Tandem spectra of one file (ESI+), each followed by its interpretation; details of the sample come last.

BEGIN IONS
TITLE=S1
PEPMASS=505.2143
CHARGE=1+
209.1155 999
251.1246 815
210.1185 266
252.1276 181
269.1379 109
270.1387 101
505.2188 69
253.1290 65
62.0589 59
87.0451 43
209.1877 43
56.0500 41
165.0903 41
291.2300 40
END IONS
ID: Composition C25H38KO8+; not identified further. Another ion of the same compound would help confirm this. RT 10.9 min. CE 20.

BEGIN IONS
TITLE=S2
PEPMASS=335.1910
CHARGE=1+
130.0495 999 C5H8NO3+
335.1910 946 C16H28N2NaO4+ precursor
55.0535 673 C4H7+
141.0193 553
46.0642 406 C2H8N+
58.0656 380 C3H8N+
217.1567 373 C15H21O+ (loss of CH7N2NaO3)
44.0568 353
95.0841 346 C7H11+
317.2099 346
172.1185 326
104.0539 320
41.0390 313 C3H5+
57.0679 313
319.2247 306
93.0655 300 C2H9N2O2+
111.0774 293 C5H12NaO+
128.0184 280
END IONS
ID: Best ion formula, uncertain: C16H28N2NaO4+. Another ion of the same compound would help confirm this. The spectrum may be mixed. RT 10.9 min. CE 20.

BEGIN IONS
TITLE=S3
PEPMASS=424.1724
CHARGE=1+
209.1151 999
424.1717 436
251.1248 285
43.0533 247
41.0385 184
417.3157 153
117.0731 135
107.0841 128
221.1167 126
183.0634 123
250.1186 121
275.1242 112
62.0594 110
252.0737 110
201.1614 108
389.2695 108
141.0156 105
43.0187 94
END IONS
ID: Fragments with one fitting formula: 62.0594 C2H8NO+, 41.0385 C3H5+. No formula scored well. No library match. RT 10.9 min. CE 20.

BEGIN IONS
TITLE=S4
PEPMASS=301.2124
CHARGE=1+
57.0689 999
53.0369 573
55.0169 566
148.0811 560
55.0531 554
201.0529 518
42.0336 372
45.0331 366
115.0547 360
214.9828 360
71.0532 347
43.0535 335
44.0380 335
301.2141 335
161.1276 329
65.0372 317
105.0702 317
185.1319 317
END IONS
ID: Fragments with one fitting formula: 161.1276 C7H17N2O2+, 55.0169 C3H3O+, 45.0331 C2H5O+, 43.0535 C3H7+, 42.0336 C2H4N+. No formula scored well. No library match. RT 10.9 min. CE 20.

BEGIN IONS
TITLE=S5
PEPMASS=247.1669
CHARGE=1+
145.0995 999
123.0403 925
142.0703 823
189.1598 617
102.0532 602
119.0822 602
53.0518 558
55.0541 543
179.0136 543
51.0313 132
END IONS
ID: Best ion formula, uncertain: C16H23O2+. Some main peaks are unassigned, so the spectrum may be mixed. RT 11.0 min. CE 20.

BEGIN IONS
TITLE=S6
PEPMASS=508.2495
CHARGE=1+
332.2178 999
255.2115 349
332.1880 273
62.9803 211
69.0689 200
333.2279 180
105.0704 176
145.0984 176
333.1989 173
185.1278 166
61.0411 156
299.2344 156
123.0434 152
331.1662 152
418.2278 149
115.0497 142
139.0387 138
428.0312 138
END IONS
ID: Best ion formula, uncertain: C26H38NO9+. RT 11.0 min. CE 20.

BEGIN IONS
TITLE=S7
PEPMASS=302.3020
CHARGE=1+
302.3033 999 C18H40NO2+ precursor
43.0540 130 C3H7+
41.0381 124 C3H5+
44.0497 100 C2H6N+
57.0690 100 C4H9+
70.0648 54 C4H8N+
284.2916 50
91.0540 28
150.0900 27
243.1468 27
69.0685 23 C5H9+
175.0739 20
42.0338 20 C2H4N+
106.0843 20
227.1424 20
93.0675 19
164.1142 18
46.0665 17
END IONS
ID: Best ion formula, uncertain: C18H40NO2+. RT 11.1 min. CE 20.

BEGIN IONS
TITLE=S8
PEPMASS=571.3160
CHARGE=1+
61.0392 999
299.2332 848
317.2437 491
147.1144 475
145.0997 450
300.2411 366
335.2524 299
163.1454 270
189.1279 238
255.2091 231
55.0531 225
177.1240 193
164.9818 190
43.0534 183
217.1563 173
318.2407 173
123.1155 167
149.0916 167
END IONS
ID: Fragments with one fitting formula: 145.0997 C11H13+, 123.1155 C9H15+, 43.0534 C3H7+. No formula scored well. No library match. RT 11.1 min. CE 20.

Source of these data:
Organism or sample type: Homo sapiens
Instrument: Bruker TIMS tof MS
Preparation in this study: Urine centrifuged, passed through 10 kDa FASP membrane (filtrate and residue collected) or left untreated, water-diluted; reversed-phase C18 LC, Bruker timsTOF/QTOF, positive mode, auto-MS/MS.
Extract: FASP residue (concentrate)
Material: urine
Run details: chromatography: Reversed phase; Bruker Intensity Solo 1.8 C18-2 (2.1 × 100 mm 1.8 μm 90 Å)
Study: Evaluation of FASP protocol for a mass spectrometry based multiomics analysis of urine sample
